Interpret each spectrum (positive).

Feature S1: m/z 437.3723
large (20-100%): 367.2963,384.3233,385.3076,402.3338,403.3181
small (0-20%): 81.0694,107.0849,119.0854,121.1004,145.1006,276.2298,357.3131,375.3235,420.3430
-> Losses from the precursor: H2O + NH3 to 402.3338. Tentative formulas, best first: C26H49N2O3+ (61% of fragment height). Top candidate: [M+H]+ of C26H48N2O3. If C26H49N2O3+: fragment formulas: 420.3430 C26H46NO3+, 402.3338 C26H44NO2+, 384.3233 C26H42NO+, 375.3235 C25H43O2+, 357.3131 C25H41O+, 276.2298 C18H30NO+, 145.1006 C11H13+, 121.1004 C9H13+, 119.0854 C9H11+, 107.0849 C8H11+, 81.0694 C6H9+. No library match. Observed at 560 s.

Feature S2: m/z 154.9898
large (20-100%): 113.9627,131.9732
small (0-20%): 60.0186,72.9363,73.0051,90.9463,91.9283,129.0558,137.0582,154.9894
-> Likely inorganic or metal-containing ion. Confidence 0.80. Observed at 576 s.

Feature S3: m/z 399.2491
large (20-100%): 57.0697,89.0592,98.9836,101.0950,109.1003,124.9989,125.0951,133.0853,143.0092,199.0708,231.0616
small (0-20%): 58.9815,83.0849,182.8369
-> [M+H]+ of C18H39O7P; best candidate, uncertain: Tri(butoxyethyl)phosphate, CCCCOCCOP(=O)(OCCOCCCC)OCCOCCCC. Class: Organic phosphoric acids and derivatives. Confidence 0.56. Observed at 576 s.
Chance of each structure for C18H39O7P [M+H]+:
Tri(butoxyethyl)phosphate, CCCCOCCOP(=O)(OCCOCCCC)OCCOCCCC: 56%
2-[2-(2-dodecoxyethoxy)ethoxy]ethyl dihydrogen phosphate, CCCCCCCCCCCCOCCOCCOCCOP(=O)(O)O: 8%
tris(2-butan-2-yloxyethyl) phosphate, CCC(C)OCCOP(=O)(OCCOC(C)CC)OCCOC(C)CC: 4%
not listed: 32%
Peak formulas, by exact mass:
231.0616 C6H16O7P+
199.0708 C6H16O5P+
143.0092 C2H8O5P+
133.0853 C6H13O3+
125.0951 C8H13O+
124.9989 C2H6O4P+
109.1003 C8H13+
101.0950 C6H13O+
98.9836 H4O4P+
89.0592 C4H9O2+
83.0849 C6H11+
57.0697 C4H9+

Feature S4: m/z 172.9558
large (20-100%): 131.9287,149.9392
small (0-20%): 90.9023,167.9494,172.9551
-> Likely inorganic or metal-containing ion. Confidence 0.80. Observed at 578 s.

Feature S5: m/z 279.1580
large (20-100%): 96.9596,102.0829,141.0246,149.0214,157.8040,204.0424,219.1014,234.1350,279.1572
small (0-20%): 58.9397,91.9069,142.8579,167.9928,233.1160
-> Ion formula C16H23O4+; adduct and structure open. A better scan would help confirm this. Observed at 585 s.

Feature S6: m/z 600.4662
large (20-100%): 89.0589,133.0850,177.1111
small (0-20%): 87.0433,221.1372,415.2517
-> [M+NH4]+ of C30H62O10; probably Polidocanol, CCCCCCCCCCCCOCCOCCOCCOCCOCCOCCOCCOCCOCCO or a near isomer. Class: Organooxygen compounds. Confidence 0.86. Observed at 600 s.
Chance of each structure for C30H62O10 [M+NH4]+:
Polidocanol, CCCCCCCCCCCCOCCOCCOCCOCCOCCOCCOCCOCCOCCO: 86%
not listed: 14%
Peak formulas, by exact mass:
415.2517 C18H39O10+
177.1111 C8H17O4+
133.0850 C6H13O3+
89.0589 C4H9O2+
87.0433 C4H7O2+

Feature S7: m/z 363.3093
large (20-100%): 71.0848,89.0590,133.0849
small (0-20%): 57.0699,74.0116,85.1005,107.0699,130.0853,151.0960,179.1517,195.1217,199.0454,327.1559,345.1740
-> Tentatively 3,6,9,12-Tetraoxatetracosan-1-ol, CCCCCCCCCCCCOCCOCCOCCOCCO or a related isomer (C20H42O5, [M+H]+). Class: Organooxygen compounds. Confidence 0.65. Observed at 611 s.
Chance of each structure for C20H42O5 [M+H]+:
3,6,9,12-Tetraoxatetracosan-1-ol, CCCCCCCCCCCCOCCOCCOCCOCCO: 65%
not listed: 35%
Peak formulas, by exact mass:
195.1217 C8H19O5+
151.0960 C6H15O4+
107.0699 C4H11O3+
85.1005 C6H13+
71.0848 C5H11+
57.0699 C4H9+

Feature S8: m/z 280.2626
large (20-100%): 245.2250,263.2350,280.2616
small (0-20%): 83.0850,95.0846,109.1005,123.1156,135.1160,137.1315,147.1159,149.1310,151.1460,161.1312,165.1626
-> Tentatively the lipid FA 18:2 amide (C18H33NO, [M+H]+). Confidence 0.64. Observed at 611 s.
Peak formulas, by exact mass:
280.2616 C18H34NO+ precursor
263.2350 C18H31O+
245.2250 C18H29+
165.1626 C12H21+
151.1460 C11H19+
149.1310 C11H17+
147.1159 C11H15+
137.1315 C10H17+
135.1160 C10H15+
123.1156 C9H15+
109.1005 C8H13+
95.0846 C7H11+
83.0850 C6H11+

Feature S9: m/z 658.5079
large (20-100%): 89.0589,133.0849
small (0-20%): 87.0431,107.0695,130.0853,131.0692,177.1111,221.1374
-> C33H72NO11+; most likely C33H68O11 as [M+NH4]+. No structure assigned. Class: Organooxygen compounds. Confidence 0.78. Observed at 617 s.
Chance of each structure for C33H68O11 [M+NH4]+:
C13-Alcohol-10-ethoxylate, CCCCCCCCCCCCCOCCOCCOCCOCCOCCOCCOCCOCCOCCOCCO: 23%
CCCCCCCCCCCC(C)OCCOCCOCCOCCOCCOCCOCCOCCOCCOCCO: 20%
CC(C)CCCCCCCCCCOCCOCCOCCOCCOCCOCCOCCOCCOCCOCCO: 5%
not listed: 52%
Peak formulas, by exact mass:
177.1111 C8H17O4+
133.0849 C6H13O3+
89.0589 C4H9O2+
87.0431 C4H7O2+

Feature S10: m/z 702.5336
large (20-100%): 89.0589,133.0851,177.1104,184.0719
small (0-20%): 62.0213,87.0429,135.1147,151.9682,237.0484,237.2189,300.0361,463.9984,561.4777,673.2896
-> C35H76NO12+; most likely C35H72O12 as [M+NH4]+. No structure assigned. Class: Organooxygen compounds. Confidence 0.80. Observed at 617 s.
Chance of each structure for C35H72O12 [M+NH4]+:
CCCCCCCCCCCCCOCCOCCOCCOCCOCCOCCOCCOCCOCCOCCOCCO: 46%
CC(C)CCCCCCCCCCOCCOCCOCCOCCOCCOCCOCCOCCOCCOCCOCCO: 4%
not listed: 50%
Peak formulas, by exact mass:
237.2189 C16H29O+
184.0719 C9H12O4+•
177.1104 C8H17O4+
135.1147 C10H15+
133.0851 C6H13O3+
89.0589 C4H9O2+
87.0429 C4H7O2+

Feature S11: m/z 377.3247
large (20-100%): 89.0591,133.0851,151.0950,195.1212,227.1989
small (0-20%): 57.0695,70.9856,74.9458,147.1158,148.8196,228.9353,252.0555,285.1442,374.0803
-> Best ion formula, uncertain: C21H45O5+. Confidence 0.55. Observed at 624 s.
Chance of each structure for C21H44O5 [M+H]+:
2-[2-[2-(2-tridecoxyethoxy)ethoxy]ethoxy]ethanol, CCCCCCCCCCCCCOCCOCCOCCOCCO: 39%
not listed: 61%
Peak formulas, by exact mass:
195.1212 C8H19O5+
151.0950 C6H15O4+
147.1158 C11H15+
57.0695 C4H9+

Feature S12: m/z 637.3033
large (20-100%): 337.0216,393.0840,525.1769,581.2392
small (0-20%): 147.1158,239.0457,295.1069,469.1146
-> [M+H]+ of C33H50O8P2; best candidate, uncertain: CC(C)(C)c1ccc(OP2(=O)OCC3(CO2)COP(=O)(Oc2ccc(C(C)(C)C)cc2C(C)(C)C)OC3)c(C(C)(C)C)c1. Confidence 0.65. Observed at 629 s.
Chance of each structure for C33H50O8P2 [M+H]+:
CC(C)(C)c1ccc(OP2(=O)OCC3(CO2)COP(=O)(Oc2ccc(C(C)(C)C)cc2C(C)(C)C)OC3)c(C(C)(C)C)c1: 65%
not listed: 35%
Peak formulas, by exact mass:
581.2392 C29H43O8P2+
525.1769 C25H35O8P2+
469.1146 C21H27O8P2+
393.0840 C15H23O8P2+
239.0457 C11H12O4P+
147.1158 C11H15+

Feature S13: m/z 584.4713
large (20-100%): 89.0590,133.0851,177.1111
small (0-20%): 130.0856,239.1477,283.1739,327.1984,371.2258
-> Tentatively CCCCCCCCCCCCCCOCCOCCOCCOCCOCCOCCOCCOCCO or a related isomer (C30H62O9, [M+NH4]+). Confidence 0.60. Observed at 635 s.
Chance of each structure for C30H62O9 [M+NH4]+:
CCCCCCCCCCCCCCOCCOCCOCCOCCOCCOCCOCCOCCO: 60%
not listed: 40%
Peak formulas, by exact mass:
371.2258 C16H35O9+
177.1111 C8H17O4+
133.0851 C6H13O3+
89.0590 C4H9O2+

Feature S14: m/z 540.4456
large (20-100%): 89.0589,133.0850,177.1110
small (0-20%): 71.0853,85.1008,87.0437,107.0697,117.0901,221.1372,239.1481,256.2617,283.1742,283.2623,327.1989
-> Tentatively CCCCCCCCCCCCCCOCCOCCOCCOCCOCCOCCOCCO or a related isomer (C28H58O8, [M+NH4]+). Confidence 0.58. Observed at 642 s.
Chance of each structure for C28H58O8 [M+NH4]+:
CCCCCCCCCCCCCCOCCOCCOCCOCCOCCOCCOCCO: 58%
not listed: 42%
Peak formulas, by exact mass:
327.1989 C14H31O8+
283.1742 C12H27O7+
239.1481 C10H23O6+
87.0437 C4H7O2+
85.1008 C6H13+
71.0853 C5H11+

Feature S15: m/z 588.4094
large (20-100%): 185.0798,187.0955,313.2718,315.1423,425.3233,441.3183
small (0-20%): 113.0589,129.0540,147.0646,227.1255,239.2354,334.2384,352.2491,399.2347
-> Best ion formula, uncertain: C31H58NO9+. This ion alone may not settle the call. Confidence 0.78. Observed at 650 s.
Peak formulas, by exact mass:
441.3183 C25H45O6+
425.3233 C25H45O5+
399.2347 C21H35O7+
315.1423 C15H23O7+
313.2718 C19H37O3+
239.2354 C16H31O+
227.1255 C12H19O4+
187.0955 C9H15O4+
185.0798 C9H13O4+
147.0646 C6H11O4+
129.0540 C6H9O3+
113.0589 C6H9O2+

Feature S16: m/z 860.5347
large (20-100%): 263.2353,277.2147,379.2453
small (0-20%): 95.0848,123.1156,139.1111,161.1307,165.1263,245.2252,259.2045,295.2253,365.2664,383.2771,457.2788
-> Fragments with one fitting formula: 123.1156 C9H15+, 95.0848 C7H11+. No formula scored well. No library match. Observed at 651 s.

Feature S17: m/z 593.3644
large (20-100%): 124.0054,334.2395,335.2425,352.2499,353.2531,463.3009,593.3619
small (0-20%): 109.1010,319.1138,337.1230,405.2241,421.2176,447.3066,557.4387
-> Best ion formula, uncertain: C31H54NaO9+. A better scan would help confirm this. Confidence 0.80. Observed at 651 s.
Peak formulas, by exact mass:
593.3619 C31H54NaO9+ precursor
421.2176 C21H34NaO7+
405.2241 C21H34NaO6+
353.2531 C17H37O7+
337.1230 C15H22NaO7+
335.2425 C17H35O6+
109.1010 C8H13+

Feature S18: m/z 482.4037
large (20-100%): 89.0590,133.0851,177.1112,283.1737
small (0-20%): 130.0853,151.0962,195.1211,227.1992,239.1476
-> C25H56NO7+; most likely C25H52O7 as [M+NH4]+. No structure assigned. Class: Organooxygen compounds. Confidence 0.88. Observed at 655 s.
Chance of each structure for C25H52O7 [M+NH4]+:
CCCCCCCCCCCCCOCCOCCOCCOCCOCCOCCO: 27%
CCCCCCCCCCCC(C)OCCOCCOCCOCCOCCOCCO (in silico): 8%
not listed: 65%
Peak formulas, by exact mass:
283.1737 C12H27O7+
239.1476 C10H23O6+
227.1992 C14H27O2+
195.1211 C8H19O5+
151.0962 C6H15O4+

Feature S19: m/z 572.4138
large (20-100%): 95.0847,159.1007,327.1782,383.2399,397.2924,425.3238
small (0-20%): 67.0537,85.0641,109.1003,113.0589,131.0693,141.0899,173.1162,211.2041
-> Best ion formula, uncertain: C31H58NO8+. Observed at 656 s.
Peak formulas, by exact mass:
425.3238 C25H45O5+
397.2924 C23H41O5+
383.2399 C21H35O6+
327.1782 C17H27O6+
211.2041 C14H27O+
173.1162 C9H17O3+
159.1007 C8H15O3+
141.0899 C8H13O2+
131.0693 C6H11O3+
113.0589 C6H9O2+
109.1003 C8H13+
95.0847 C7H11+
85.0641 C5H9O+
67.0537 C5H7+

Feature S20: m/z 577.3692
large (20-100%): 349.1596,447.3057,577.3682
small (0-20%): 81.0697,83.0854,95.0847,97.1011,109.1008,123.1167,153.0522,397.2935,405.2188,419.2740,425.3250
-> Best ion formula, uncertain: C31H54NaO8+. Observed at 656 s.
Peak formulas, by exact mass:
577.3682 C31H54NaO8+ precursor
425.3250 C25H45O5+
397.2935 C23H41O5+
349.1596 C17H26NaO6+
153.0522 C6H10NaO3+
123.1167 C9H15+
109.1008 C8H13+
97.1011 C7H13+
95.0847 C7H11+
83.0854 C6H11+
81.0697 C6H9+

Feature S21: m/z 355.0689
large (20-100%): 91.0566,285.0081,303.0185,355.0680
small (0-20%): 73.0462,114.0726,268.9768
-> Likely siloxane background ion. A better scan would help confirm this. Confidence 0.93. Observed at 658 s.

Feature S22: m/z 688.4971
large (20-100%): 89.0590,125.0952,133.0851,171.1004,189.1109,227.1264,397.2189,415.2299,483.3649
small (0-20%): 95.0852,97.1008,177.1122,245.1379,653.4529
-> Best ion formula, uncertain: C37H70NO10+. Observed at 663 s.
Peak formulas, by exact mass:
653.4529 C37H65O9+
483.3649 C28H51O6+
415.2299 C21H35O8+
245.1379 C12H21O5+
227.1264 C12H19O4+
189.1109 C9H17O4+
171.1004 C9H15O3+
125.0952 C8H13O+
97.1008 C7H13+
95.0852 C7H11+

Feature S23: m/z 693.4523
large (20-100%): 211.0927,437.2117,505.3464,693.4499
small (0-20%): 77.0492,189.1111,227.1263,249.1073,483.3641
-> Best ion formula, uncertain: C37H66NaO10+. Observed at 663 s.
Peak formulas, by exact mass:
693.4499 C37H66NaO10+ precursor
437.2117 C21H34NaO8+
249.1073 C12H18NaO4+
227.1263 C12H19O4+
211.0927 C9H16NaO4+
189.1111 C9H17O4+

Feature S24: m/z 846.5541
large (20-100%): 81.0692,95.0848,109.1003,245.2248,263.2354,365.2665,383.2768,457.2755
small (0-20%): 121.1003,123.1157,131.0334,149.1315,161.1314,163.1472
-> Fragments with one fitting formula: 163.1472 C12H19+, 161.1314 C12H17+, 149.1315 C11H17+, 123.1157 C9H15+, 121.1003 C9H13+, 109.1003 C8H13+, 95.0848 C7H11+, 81.0692 C6H9+. No formula scored well. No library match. Observed at 667 s.

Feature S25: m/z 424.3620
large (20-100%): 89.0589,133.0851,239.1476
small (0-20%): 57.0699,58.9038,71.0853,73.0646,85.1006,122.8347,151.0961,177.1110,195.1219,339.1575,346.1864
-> [M+NH4]+ of C22H46O6; probably Laureth-5, CCCCCCCCCCCCOCCOCCOCCOCCOCCO or a near isomer. Class: Organooxygen compounds. Confidence 0.75. Observed at 669 s.
Chance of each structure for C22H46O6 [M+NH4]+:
Laureth-5, CCCCCCCCCCCCOCCOCCOCCOCCOCCO: 47%
CCCCCCCCCCC(C)OCCOCCOCCOCCOCCO: 17%
CCCCCCCCCC(CC)OCCOCCOCCOCCOCCO: 9%
CCCCCCCC(CCCC)OCCOCCOCCOCCOCCO: 4%
not listed: 23%
Peak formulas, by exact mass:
239.1476 C10H23O6+
195.1219 C8H19O5+
151.0961 C6H15O4+
85.1006 C6H13+
73.0646 C4H9O+
71.0853 C5H11+
57.0699 C4H9+

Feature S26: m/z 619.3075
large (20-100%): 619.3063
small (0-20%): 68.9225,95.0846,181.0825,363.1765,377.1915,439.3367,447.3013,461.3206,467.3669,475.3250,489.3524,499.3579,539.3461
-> Losses from the precursor: SO3 to 539.3461. Fragments with one fitting formula: 95.0846 C7H11+. No formula scored well. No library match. Observed at 674 s.

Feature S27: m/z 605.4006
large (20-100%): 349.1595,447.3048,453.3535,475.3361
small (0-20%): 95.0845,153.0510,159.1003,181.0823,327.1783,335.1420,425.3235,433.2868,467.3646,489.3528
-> Best ion formula, uncertain: C33H58NaO8+. Observed at 674 s.
Peak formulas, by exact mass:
467.3646 C26H52NaO5+
433.2868 C24H42NaO5+
349.1595 C17H26NaO6+
335.1420 C16H24NaO6+
327.1783 C17H27O6+
181.0823 C8H14NaO3+
159.1003 C8H15O3+
153.0510 C6H10NaO3+
95.0845 C7H11+

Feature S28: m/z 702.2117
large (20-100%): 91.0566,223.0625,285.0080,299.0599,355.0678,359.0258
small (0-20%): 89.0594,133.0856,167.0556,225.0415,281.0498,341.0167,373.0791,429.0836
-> Likely siloxane background ion. Confidence 0.95. Observed at 677 s.

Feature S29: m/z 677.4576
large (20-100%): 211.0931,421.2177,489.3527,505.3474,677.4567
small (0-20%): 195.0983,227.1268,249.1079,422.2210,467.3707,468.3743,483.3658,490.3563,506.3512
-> Best ion formula, uncertain: C37H66NaO9+. Observed at 679 s.
Peak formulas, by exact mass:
677.4567 C37H66NaO9+ precursor
421.2177 C21H34NaO7+
249.1079 C12H18NaO4+
227.1268 C12H19O4+
211.0931 C9H16NaO4+
195.0983 C9H16NaO3+

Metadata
MS platform: LTQ Orbitrap Elite
Study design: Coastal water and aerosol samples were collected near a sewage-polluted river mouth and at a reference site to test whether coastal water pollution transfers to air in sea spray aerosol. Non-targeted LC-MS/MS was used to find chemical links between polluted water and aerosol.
This injection: run type: blank
Project: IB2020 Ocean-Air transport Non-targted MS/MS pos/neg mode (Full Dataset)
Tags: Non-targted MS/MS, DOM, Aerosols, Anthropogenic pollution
